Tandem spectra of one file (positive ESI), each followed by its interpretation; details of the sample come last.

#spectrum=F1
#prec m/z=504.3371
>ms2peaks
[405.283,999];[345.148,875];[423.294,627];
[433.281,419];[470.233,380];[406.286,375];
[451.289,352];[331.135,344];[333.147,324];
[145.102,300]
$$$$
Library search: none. No confident formula. Small ions: 145.102 C11H13+. tR 4.2 min.

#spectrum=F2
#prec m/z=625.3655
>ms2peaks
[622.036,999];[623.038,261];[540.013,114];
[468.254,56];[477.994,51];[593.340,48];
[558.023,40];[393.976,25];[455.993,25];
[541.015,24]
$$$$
Ion formula probably C34H49N4O7+. A better scan would help confirm this. Much of the strong signal is not assigned to this ion. tR 4.1 min.

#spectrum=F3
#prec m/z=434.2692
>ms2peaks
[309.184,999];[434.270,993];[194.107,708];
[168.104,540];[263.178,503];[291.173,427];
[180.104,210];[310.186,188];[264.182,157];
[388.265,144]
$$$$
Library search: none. No confident formula. Mass differences fit CH2O2 to 388.265. tR 4.0 min.

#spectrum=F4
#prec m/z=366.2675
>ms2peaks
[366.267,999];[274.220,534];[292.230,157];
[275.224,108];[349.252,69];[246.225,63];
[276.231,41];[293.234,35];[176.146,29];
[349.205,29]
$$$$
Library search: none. Candidate ion formulas, none certain: C18H40NO4S+, score 0.16. tR 4.0 min.

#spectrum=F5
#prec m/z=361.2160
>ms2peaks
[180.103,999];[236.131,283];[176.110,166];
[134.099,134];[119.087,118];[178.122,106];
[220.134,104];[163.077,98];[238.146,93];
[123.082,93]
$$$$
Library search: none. Candidate ion formulas, none certain: C17H33N2O4S+, score 0.16. Small ions: 119.087 C9H11+. tR 4.3 min.

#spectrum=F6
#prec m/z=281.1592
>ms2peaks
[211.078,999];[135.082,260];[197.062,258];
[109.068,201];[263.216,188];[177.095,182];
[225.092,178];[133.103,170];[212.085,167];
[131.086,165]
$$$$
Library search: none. No confident formula. Small ions: 135.082 C9H11O+, 131.086 C10H11+. tR 4.3 min.

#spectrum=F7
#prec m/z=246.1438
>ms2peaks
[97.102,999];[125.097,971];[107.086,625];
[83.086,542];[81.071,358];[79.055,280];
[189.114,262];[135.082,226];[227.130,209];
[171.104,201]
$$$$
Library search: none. No confident formula. Small ions: 83.086 C6H11+. tR 3.4 min.

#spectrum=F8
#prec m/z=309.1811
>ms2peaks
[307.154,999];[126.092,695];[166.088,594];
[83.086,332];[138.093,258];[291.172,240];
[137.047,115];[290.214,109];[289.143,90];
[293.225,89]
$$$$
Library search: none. No confident formula. Mass differences fit H2O to 291.172. Small ions: 138.093 C8H12NO+, 126.092 C7H12NO+, 83.086 C6H11+. tR 3.6 min.

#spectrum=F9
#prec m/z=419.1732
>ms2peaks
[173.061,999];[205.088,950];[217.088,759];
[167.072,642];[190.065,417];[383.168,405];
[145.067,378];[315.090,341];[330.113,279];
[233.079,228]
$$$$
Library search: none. No confident formula. tR 3.5 min.

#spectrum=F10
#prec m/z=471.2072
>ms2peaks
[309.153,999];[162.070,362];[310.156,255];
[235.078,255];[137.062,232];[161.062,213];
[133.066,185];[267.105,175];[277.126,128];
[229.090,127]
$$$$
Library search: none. No confident formula. Mass differences fit C6H10O5 to 309.153. tR 4.4 min.

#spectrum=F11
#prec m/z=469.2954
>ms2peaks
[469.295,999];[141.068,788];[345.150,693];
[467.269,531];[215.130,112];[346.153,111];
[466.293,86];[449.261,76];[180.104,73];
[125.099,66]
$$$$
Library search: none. No confident formula. tR 4.2 min.

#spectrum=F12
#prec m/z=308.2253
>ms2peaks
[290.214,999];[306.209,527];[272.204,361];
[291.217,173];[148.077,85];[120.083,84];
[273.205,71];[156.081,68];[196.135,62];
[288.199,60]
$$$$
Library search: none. Candidate ion formulas, none certain: C15H34NO3S+, score 0.12. Mass differences fit H2O to 290.214, 2 H2O to 272.204. tR 4.0 min.

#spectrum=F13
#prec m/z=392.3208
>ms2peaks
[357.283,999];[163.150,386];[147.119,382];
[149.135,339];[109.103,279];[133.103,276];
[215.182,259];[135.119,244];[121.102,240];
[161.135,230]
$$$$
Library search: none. No confident formula. Mass differences fit H2O + NH3 to 357.283. Small ions: 121.102 C9H13+, 109.103 C8H13+. tR 4.4 min.

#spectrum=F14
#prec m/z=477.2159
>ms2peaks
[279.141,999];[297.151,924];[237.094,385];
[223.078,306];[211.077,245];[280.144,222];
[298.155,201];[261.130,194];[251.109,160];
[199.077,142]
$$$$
Ion formula probably C25H33O9+. This spectrum alone may not be enough to confirm it. tR 3.7 min.

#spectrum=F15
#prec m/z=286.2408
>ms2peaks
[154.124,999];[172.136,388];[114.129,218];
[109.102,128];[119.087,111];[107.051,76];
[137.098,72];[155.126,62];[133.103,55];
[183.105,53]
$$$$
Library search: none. No confident formula. tR 4.2 min.

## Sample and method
Source: Homo sapiens
MS platform: impact
Run details: clinical group: healthy; material: feces; extract: methanol-water (1:1); method: C18 reverse phase, positive ESI, Bruker Maxis Impact
Data set: SEED Grants - - Fecal
Keywords: GNPS, SEED Grants, Metabolomics, Fecal
